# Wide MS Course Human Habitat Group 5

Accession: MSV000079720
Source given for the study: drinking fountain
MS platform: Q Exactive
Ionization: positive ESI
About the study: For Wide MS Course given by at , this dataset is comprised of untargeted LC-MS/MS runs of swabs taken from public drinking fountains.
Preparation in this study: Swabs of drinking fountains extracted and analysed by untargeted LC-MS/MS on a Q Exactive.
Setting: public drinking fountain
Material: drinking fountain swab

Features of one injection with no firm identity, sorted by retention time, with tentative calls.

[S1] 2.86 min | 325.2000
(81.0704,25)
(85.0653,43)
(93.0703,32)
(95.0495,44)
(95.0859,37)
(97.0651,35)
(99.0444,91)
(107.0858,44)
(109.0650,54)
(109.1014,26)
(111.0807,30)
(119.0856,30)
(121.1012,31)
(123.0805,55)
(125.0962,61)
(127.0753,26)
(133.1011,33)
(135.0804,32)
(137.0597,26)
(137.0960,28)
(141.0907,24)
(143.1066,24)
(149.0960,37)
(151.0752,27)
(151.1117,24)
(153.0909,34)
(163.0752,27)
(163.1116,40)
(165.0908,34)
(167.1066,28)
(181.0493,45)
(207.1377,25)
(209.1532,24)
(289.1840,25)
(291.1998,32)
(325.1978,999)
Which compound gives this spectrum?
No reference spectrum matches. Tentative formulas, best first: C18H29O5+ (96% of fragment height). If C18H29O5+: main product ions: 209.1532 C13H21O2+, 207.1377 C13H19O2+, 181.0493 C9H9O4+, 167.1066 C10H15O2+, 165.0908 C10H13O2+, 163.1116 C11H15O+, 163.0752 C10H11O2+, 153.0909 C9H13O2+, 151.1117 C10H15O+, 151.0752 C9H11O2+, 149.0960 C10H13O+, 143.1066 C8H15O2+, 141.0907 C8H13O2+, 137.0960 C9H13O+, 137.0597 C8H9O2+, 133.1011 C10H13+, 127.0753 C7H11O2+, 121.1012 C9H13+, 119.0856 C9H11+, 111.0807 C7H11O+, 109.1014 C8H13+, 109.0650 C7H9O+, 107.0858 C8H11+, 99.0444 C5H7O2+, 97.0651 C6H9O+, 95.0859 C7H11+, 95.0495 C6H7O+, 93.0703 C7H9+, 85.0653 C5H9O+, 81.0704 C6H9+.

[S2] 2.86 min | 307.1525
(81.0704,54) [C6H9+]
(85.0653,85) [C5H9O+]
(93.0703,63) [C7H9+]
(95.0495,72) [C6H7O+]
(95.0859,61) [C7H11+]
(99.0444,157) [C5H7O2+]
(99.0808,46) [C6H11O+]
(107.0858,91) [C8H11+]
(109.0650,121) [C7H9O+]
(109.1013,50) [C8H13+]
(111.0806,51) [C7H11O+]
(117.0911,55) [C6H13O2+]
(119.0858,65) [C9H11+]
(121.1013,82) [C9H13+]
(123.0805,134)
(125.0961,93)
(126.0524,48)
(127.0754,54) [C7H11O2+]
(133.1011,68) [C10H13+]
(135.0803,67)
(145.1011,59) [C11H13+]
(149.0961,73) [C10H13O+]
(151.1115,50) [C10H15O+]
(153.0909,47) [C9H13O2+]
(161.0959,47) [C11H13O+]
(163.1115,76) [C11H15O+]
(165.0909,63) [C10H13O2+]
(173.1322,49) [C13H17+]
(184.1696,47)
(203.1591,114)
(205.1220,56) [C13H17O2+]
(206.1511,52)
(209.1531,57) [C13H21O2+ loss of C2H3NaO3]
(251.2089,62)
(291.1998,55)
(307.1513,999) [precursor]
What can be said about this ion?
Likely formula C15H24O5 ([M+Na]+, ion C15H24NaO5+).

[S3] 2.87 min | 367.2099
(93.0687,10)
(95.0480,11)
(95.0844,9)
(97.0636,8)
(99.0428,22)
(101.0585,8)
(107.0842,11)
(109.0634,16)
(111.0791,9)
(119.0854,8) [C9H11+]
(123.0788,16)
(125.0578,8) [C5H10NaO2+]
(125.0945,13)
(127.0752,11) [C7H11O2+]
(135.0803,12)
(137.0960,8) [C9H13O+]
(139.0751,9) [C8H11O2+]
(149.0959,12) [C10H13O+]
(153.0908,12) [C9H13O2+]
(161.0955,8) [C11H13O+]
(165.0906,15) [C10H13O2+]
(167.1063,10) [C10H15O2+]
(183.1015,12) [C10H15O3+]
(195.1008,9) [C11H15O3+]
(205.1223,9)
(209.1166,11) [C12H17O3+]
(223.1316,11)
(249.1465,10) [C13H22NaO3+]
(251.1252,17) [C12H20NaO4+]
(291.1573,10) [C15H24NaO4+ loss of C3H8O2]
(309.1666,14) [C15H26NaO5+ loss of C3H6O]
(331.1899,13)
(333.2054,8)
(349.1982,146) [C18H30NaO5+ loss of H2O]
(350.2013,35)
(367.2088,999) [precursor]
What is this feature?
Tentative composition C18H32NaO6+.

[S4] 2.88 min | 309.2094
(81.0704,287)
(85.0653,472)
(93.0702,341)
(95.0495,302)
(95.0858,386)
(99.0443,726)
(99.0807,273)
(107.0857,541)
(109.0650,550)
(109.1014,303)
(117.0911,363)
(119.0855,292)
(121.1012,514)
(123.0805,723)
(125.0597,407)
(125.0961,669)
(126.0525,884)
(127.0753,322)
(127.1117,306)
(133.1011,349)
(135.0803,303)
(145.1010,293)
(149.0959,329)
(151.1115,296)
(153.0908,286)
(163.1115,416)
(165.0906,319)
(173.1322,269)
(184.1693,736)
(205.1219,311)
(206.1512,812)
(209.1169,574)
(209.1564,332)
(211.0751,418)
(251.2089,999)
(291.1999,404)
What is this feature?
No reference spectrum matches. No formula scored well. Neutral losses: H2O to 291.1999. Small ions: 173.1322 C13H17+, 145.1010 C11H13+, 133.1011 C10H13+, 121.1012 C9H13+, 119.0855 C9H11+, 117.0911 C6H13O2+, 109.1014 C8H13+, 109.0650 C7H9O+, 107.0857 C8H11+, 99.0807 C6H11O+, 99.0443 C5H7O2+, 95.0858 C7H11+, 95.0495 C6H7O+, 93.0702 C7H9+, 85.0653 C5H9O+, 81.0704 C6H9+.

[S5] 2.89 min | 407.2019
(81.0712,21)
(83.0496,25) [C5H7O+]
(85.0652,28) [C5H9O+]
(93.0702,31) [C7H9+]
(95.0495,44) [C6H7O+]
(95.0858,24) [C7H11+]
(97.0651,51) [C6H9O+]
(99.0454,56)
(107.0858,32) [C8H11+]
(109.0649,51) [C7H9O+]
(111.0806,27) [C7H11O+]
(119.0856,23) [C9H11+]
(121.0663,22)
(121.1013,24) [C9H13+]
(123.0805,45)
(125.0612,23)
(125.0960,49)
(127.0768,24)
(133.1027,25)
(135.0821,30)
(137.0960,21) [C9H13O+]
(139.0751,23) [C8H11O2+]
(141.0926,48)
(149.0980,32)
(151.0757,19) [C9H11O2+]
(153.0909,34) [C9H13O2+]
(155.1087,20)
(163.1115,28) [C11H15O+]
(165.0909,29) [C10H13O2+]
(189.1301,20)
(251.1292,22)
(349.1615,37) [C17H26NaO6+ loss of C3H6O]
(389.1934,85) [C20H30NaO6+ loss of H2O]
(390.2032,19)
(391.2093,46)
(407.2033,999) [precursor]
What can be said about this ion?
Tentative composition C20H32NaO7+. A better scan would help confirm this.

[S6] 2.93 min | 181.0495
(79.0547,11) [C6H7+]
(81.0704,10) [C6H9+ loss of C3O4]
(82.0418,26)
(85.0289,54) [C4H5O2+ loss of C5H4O2]
(93.0339,17) [C6H5O+ loss of C3H4O3]
(93.0703,20) [C7H9+ loss of C2O4]
(95.0495,71) [C6H7O+ loss of C3H2O3]
(95.0859,16)
(97.0651,40) [C6H9O+ loss of C3O3]
(99.0444,16) [C5H7O2+ loss of C4H2O2]
(107.0857,16)
(108.0208,10)
(110.0365,38) [C6H6O2+•]
(111.0445,26) [C6H7O2+ loss of C3H2O2]
(113.9638,12)
(119.0855,10)
(121.0649,8)
(121.1013,30)
(123.0441,62) [C7H7O2+ loss of C2H2O2]
(123.0805,28)
(125.0597,45) [C7H9O2+ loss of C2O2]
(135.0805,9)
(135.1166,9)
(137.0960,12)
(138.0310,25) [C7H6O3+•]
(140.0466,13)
(142.0259,26) [C6H6O4+•]
(153.0544,37) [C8H9O3+ loss of CO]
(155.0701,21)
(156.1382,31)
(163.0751,8)
(163.1112,11)
(165.0906,15)
(171.0649,173)
(172.0683,17)
(181.0493,999) [precursor]
Which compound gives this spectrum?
Composition C9H9O4+; not identified further. Possibly formed in the source.

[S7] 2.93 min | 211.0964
(95.0495,26)
(99.0444,13)
(105.0337,617) [C7H5O+ benzoyl]
(106.0369,57)
(149.0595,999) [C9H9O2+ (piece *CCOC(=O)c1ccccc1)]
(150.0628,124)
Annotation?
Likely 2-(2-Hydroxyethoxy)ethyl benzoate, O=C(OCCOCCO)c1ccccc1 (C11H14O4, [M+H]+). Class: Benzene and substituted derivatives.
Possible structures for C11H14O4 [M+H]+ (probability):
2-(2-Hydroxyethoxy)ethyl benzoate, O=C(OCCOCCO)c1ccccc1: 76%
not listed: 24%

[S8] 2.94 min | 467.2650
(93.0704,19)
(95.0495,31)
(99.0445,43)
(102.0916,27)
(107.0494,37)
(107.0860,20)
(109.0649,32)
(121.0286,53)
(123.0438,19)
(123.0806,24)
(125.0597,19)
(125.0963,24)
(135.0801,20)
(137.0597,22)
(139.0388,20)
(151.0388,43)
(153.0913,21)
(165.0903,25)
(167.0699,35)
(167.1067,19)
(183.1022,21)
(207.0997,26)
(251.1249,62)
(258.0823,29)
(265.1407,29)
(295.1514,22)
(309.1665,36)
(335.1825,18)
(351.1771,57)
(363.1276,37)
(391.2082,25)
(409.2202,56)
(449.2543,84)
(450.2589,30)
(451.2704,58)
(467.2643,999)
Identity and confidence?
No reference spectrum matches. No formula scored well. Neutral losses: H2O to 449.2543. Small ions: 153.0913 C9H13O2+, 139.0388 C7H7O3+, 125.0597 C7H9O2+, 123.0438 C7H7O2+, 109.0649 C7H9O+, 107.0860 C8H11+, 107.0494 C7H7O+, 102.0916 C5H12NO+, 99.0445 C5H7O2+, 95.0495 C6H7O+, 93.0704 C7H9+.

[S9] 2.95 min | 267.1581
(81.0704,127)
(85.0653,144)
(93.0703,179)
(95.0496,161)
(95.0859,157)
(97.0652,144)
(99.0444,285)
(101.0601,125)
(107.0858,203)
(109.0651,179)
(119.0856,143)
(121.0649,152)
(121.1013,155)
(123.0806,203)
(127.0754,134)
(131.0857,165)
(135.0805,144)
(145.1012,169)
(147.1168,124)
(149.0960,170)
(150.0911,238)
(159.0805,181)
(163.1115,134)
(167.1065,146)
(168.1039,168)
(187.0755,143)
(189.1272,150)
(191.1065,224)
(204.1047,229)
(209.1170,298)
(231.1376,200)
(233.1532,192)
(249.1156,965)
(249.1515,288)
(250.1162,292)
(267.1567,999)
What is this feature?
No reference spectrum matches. No formula scored well. Neutral losses: 2 H2O to 231.1376, C6H10O4 to 121.1013. Small ions: 163.1115 C11H15O+, 149.0960 C10H13O+, 147.1168 C11H15+, 145.1012 C11H13+, 131.0857 C10H11+, 127.0754 C7H11O2+, 121.1013 C9H13+, 121.0649 C8H9O+, 119.0856 C9H11+, 109.0651 C7H9O+, 107.0858 C8H11+, 101.0601 C5H9O2+, 99.0444 C5H7O2+, 97.0652 C6H9O+, 95.0859 C7H11+, 95.0496 C6H7O+, 93.0703 C7H9+, 85.0653 C5H9O+, 81.0704 C6H9+.

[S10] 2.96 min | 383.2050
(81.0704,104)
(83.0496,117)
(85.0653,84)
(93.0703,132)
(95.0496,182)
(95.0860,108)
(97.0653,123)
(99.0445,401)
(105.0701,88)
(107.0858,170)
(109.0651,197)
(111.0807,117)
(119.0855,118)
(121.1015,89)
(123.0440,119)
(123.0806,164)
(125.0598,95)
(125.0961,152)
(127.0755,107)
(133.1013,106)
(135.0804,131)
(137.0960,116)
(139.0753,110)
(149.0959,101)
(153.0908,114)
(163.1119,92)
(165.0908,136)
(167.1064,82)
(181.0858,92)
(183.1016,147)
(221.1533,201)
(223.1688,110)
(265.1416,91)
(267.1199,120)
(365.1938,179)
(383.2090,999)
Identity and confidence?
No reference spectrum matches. Tentative formulas, best first: C18H32NaO7+ (100% of fragment height). Neutral losses: H2O to 365.1938, C6H10O5 to 221.1533. Small ions: 163.1119 C11H15O+, 149.0959 C10H13O+, 137.0960 C9H13O+, 133.1013 C10H13+, 127.0755 C7H11O2+, 125.0598 C7H9O2+, 123.0440 C7H7O2+, 121.1015 C9H13+, 119.0855 C9H11+, 111.0807 C7H11O+, 109.0651 C7H9O+, 107.0858 C8H11+, 105.0701 C8H9+, 99.0445 C5H7O2+, 97.0653 C6H9O+, 95.0860 C7H11+, 95.0496 C6H7O+, 93.0703 C7H9+, 85.0653 C5H9O+, 83.0496 C5H7O+, 81.0704 C6H9+.

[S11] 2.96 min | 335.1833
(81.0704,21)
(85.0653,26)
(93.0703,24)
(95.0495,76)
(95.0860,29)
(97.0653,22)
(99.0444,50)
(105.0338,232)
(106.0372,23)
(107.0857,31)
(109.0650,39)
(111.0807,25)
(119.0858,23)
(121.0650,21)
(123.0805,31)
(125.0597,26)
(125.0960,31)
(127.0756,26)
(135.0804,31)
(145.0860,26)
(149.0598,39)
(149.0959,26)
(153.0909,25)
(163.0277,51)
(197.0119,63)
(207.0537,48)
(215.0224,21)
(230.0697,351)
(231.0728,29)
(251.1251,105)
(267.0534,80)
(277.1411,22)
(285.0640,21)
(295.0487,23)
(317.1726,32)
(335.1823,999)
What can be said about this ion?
Tentative composition C17H28NaO5+. A better scan would help confirm this.

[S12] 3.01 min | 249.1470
(81.0704,54) [C6H9+]
(85.0653,59) [C5H9O+]
(93.0703,64) [C7H9+]
(95.0494,49) [C6H7O+]
(95.0859,57) [C7H11+]
(99.0444,103) [C5H7O2+]
(105.0702,61) [C8H9+]
(107.0857,63) [C8H11+]
(109.0650,60) [C7H9O+]
(119.0856,58) [C9H11+]
(121.0649,51) [C8H9O+]
(121.1013,41) [C9H13+]
(123.0805,78)
(131.0854,134) [C10H11+]
(133.1011,58) [C10H13+]
(135.0803,55)
(143.0854,39) [C11H11+]
(145.1010,137) [C11H13+]
(147.0801,38) [C10H11O+]
(147.1166,52) [C11H15+]
(149.0960,43) [C10H13O+]
(157.1009,41) [C12H13+ loss of C3H8O3]
(159.0803,62) [C11H11O+ loss of C4H10O2]
(161.0979,53)
(163.1116,53) [C11H15O+ loss of C4H6O2]
(171.1165,112) [C13H15+ loss of C2H6O3]
(173.0960,113) [C12H13O+ loss of C3H8O2]
(175.1115,44) [C12H15O+ loss of C3H6O2]
(187.0752,52) [C12H11O2+ loss of C3H10O]
(189.0910,42) [C12H13O2+ loss of C3H8O]
(189.1271,75) [C13H17O+ loss of C2H4O2]
(191.1062,162) [C12H15O2+ loss of C3H6O]
(213.1272,53) [C15H17O+ loss of 2 H2O]
(231.1376,117) [C15H19O2+ loss of H2O]
(233.1535,68)
(249.1497,999) [precursor]
What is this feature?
Tentative composition C15H21O3+. A better scan would help confirm this.

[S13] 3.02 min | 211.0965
(93.0703,13)
(95.0495,40)
(95.0859,12)
(99.0444,23)
(105.0338,584) [C7H5O+ benzoyl]
(105.0701,15)
(106.0371,54)
(107.0857,31)
(109.0650,15)
(119.0857,11)
(133.1011,16)
(135.0803,12)
(135.1166,11)
(149.0596,999) [C9H9O2+ (piece *CCOC(=O)c1ccccc1)]
(150.0629,124)
(151.1114,12)
(153.0907,39)
(166.1222,11)
(175.1481,11)
(193.1220,11)
Best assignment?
Likely 2-(2-Hydroxyethoxy)ethyl benzoate, O=C(OCCOCCO)c1ccccc1 (C11H14O4, [M+H]+). Class: Benzene and substituted derivatives.
Possible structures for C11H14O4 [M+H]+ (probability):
2-(2-Hydroxyethoxy)ethyl benzoate, O=C(OCCOCCO)c1ccccc1: 75%
not listed: 25%

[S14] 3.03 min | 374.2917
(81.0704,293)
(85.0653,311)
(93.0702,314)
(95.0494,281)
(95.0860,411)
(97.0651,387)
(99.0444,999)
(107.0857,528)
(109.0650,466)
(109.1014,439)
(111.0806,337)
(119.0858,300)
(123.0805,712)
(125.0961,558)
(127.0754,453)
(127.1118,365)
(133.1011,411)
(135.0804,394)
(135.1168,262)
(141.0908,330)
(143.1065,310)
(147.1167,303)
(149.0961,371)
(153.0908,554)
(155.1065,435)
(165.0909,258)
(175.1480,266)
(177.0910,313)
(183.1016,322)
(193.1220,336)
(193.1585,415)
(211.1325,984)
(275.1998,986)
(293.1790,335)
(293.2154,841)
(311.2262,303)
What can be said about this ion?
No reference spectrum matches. No formula scored well. Small ions: 155.1065 C9H15O2+, 149.0961 C10H13O+, 147.1167 C11H15+, 143.1065 C8H15O2+, 141.0908 C8H13O2+, 135.1168 C10H15+, 133.1011 C10H13+, 127.1118 C8H15O+, 127.0754 C7H11O2+, 119.0858 C9H11+, 111.0806 C7H11O+, 109.1014 C8H13+, 109.0650 C7H9O+, 107.0857 C8H11+, 99.0444 C5H7O2+, 97.0651 C6H9O+, 95.0860 C7H11+, 95.0494 C6H7O+, 93.0702 C7H9+, 85.0653 C5H9O+, 81.0704 C6H9+.

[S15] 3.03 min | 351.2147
(81.0703,8) [C6H9+]
(85.0653,8) [C5H9O+]
(93.0703,9) [C7H9+]
(95.0495,9) [C6H7O+]
(95.0859,10) [C7H11+]
(99.0444,18) [C5H7O2+]
(105.0701,8) [C8H9+]
(107.0857,13) [C8H11+]
(109.0287,16) [C6H5O2+]
(109.0650,14) [C7H9O+]
(119.0856,8) [C9H11+]
(121.1013,9) [C9H13+]
(123.0803,12)
(125.0960,11)
(133.1027,8)
(135.0804,11)
(149.0961,9) [C10H13O+]
(153.0909,9) [C9H13O2+]
(163.1114,8) [C11H15O+]
(165.0906,9) [C10H13O2+]
(167.0695,16) [C9H11O3+]
(167.1066,8) [C10H15O2+]
(191.0701,8)
(207.1363,9) [C11H20NaO2+]
(235.0938,73) [C11H16NaO4+]
(236.0972,10)
(251.1249,30) [C12H20NaO4+]
(293.1401,18)
(293.1765,36)
(294.1796,8)
(307.1513,8) [C15H24NaO5+ loss of C3H8]
(333.1700,8)
(333.2089,38)
(334.2113,10)
(335.1883,15)
(351.2140,999) [precursor]
Which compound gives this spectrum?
Tentative composition C18H32NaO5+.

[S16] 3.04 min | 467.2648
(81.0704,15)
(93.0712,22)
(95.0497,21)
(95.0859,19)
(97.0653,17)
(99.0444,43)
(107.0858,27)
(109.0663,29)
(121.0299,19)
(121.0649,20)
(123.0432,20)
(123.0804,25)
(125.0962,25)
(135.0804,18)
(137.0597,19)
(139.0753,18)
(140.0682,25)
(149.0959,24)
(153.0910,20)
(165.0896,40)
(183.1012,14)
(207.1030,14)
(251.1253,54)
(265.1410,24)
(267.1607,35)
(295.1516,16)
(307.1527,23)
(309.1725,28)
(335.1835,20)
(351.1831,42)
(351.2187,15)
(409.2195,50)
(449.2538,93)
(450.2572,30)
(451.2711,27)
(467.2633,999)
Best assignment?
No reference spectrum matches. No formula scored well. Neutral losses: H2O to 449.2538. Small ions: 149.0959 C10H13O+, 121.0649 C8H9O+, 107.0858 C8H11+, 99.0444 C5H7O2+, 97.0653 C6H9O+, 95.0859 C7H11+, 95.0497 C6H7O+, 81.0704 C6H9+.
